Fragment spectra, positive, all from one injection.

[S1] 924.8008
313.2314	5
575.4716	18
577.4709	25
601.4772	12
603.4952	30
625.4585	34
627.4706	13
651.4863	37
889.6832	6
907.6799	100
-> Ion formula C59H106NO6+; adduct and structure open. This scan alone may not settle the call. Much of the strong signal is not assigned to this ion. It comes off at 1640 s.

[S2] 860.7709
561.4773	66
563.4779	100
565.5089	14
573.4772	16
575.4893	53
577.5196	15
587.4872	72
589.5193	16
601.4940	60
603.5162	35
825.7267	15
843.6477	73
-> Ion formula probably C54H102NO6+. It comes off at 1646 s.

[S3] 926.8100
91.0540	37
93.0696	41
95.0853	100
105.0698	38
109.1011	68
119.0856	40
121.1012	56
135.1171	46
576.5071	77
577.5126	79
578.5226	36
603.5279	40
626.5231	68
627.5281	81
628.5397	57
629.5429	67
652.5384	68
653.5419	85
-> Ion formula probably C59H106NO6+. It comes off at 1639 s.

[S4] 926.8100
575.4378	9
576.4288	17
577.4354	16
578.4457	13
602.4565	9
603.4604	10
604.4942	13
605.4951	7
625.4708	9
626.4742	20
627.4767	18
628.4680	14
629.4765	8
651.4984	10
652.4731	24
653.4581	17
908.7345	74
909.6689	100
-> Ion formula C59H106NO6+; adduct and structure open. What was isolated is the M+2 isotope of that ion. It comes off at 1639 s.

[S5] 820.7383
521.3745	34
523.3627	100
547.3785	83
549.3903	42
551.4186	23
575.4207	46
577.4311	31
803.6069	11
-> Ion formula probably C51H98NO6+. This scan alone may not settle the call. Much of the strong signal is not assigned to this ion. It comes off at 1634 s.

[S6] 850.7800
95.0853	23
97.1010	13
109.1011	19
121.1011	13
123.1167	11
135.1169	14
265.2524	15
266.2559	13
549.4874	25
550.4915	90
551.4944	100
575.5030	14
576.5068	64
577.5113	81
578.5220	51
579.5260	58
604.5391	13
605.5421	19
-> Ion formula probably C53H102NO6+. What was isolated is the M+2 isotope of that ion. It comes off at 1647 s.

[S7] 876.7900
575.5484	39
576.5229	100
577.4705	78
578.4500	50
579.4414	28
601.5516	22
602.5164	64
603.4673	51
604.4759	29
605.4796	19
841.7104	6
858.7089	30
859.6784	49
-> Ion formula probably C55H104NO6+. What was isolated is the M+2 isotope of that ion. It comes off at 1648 s.

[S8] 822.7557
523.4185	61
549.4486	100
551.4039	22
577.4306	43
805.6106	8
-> Ion formula C51H100NO6+; adduct and structure open. This scan alone may not settle the call. Much of the strong signal is not assigned to this ion. It comes off at 1646 s.

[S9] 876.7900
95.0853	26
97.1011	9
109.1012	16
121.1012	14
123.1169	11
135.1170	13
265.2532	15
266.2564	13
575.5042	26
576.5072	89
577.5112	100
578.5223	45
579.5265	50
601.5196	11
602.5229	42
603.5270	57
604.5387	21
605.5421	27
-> Ion formula probably C55H104NO6+. What was isolated is the M+2 isotope of that ion. It comes off at 1648 s.

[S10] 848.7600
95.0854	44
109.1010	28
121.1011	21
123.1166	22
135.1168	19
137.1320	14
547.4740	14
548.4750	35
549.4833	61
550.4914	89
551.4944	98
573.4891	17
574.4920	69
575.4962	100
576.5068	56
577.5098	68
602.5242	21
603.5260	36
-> Ion formula C53H100NO6+; adduct and structure open. What was isolated is the M+2 isotope of that ion. It comes off at 1629 s.

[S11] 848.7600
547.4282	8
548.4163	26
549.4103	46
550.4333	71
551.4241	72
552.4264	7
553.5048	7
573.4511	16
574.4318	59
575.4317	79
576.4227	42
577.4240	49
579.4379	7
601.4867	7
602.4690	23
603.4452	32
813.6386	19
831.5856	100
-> Ion formula C53H100NO6+; adduct and structure open. What was isolated is the M+2 isotope of that ion. It comes off at 1629 s.

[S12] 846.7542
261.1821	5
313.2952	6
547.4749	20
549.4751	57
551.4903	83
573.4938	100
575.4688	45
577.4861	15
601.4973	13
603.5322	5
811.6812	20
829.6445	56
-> Ion formula C53H100NO6+; adduct and structure open. It comes off at 1635 s.

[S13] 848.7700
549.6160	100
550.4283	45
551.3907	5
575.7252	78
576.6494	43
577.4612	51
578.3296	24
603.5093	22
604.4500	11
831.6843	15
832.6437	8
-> Ion formula probably C53H102NO6+. It comes off at 1644 s.

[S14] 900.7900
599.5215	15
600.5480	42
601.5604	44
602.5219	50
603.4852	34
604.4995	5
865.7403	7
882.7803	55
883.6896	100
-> Ion formula probably C57H104NO6+. What was isolated is the M+2 isotope of that ion. It comes off at 1627 s.

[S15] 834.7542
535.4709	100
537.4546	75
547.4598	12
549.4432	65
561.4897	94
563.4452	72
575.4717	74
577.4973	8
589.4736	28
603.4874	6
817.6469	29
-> Ion formula probably C52H100NO6+. It comes off at 1634 s.

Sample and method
MS platform: LTQ Velos ETD
Run type: pooled QC
Method: LC-MS/MS lipidomics positive mode
Dataset: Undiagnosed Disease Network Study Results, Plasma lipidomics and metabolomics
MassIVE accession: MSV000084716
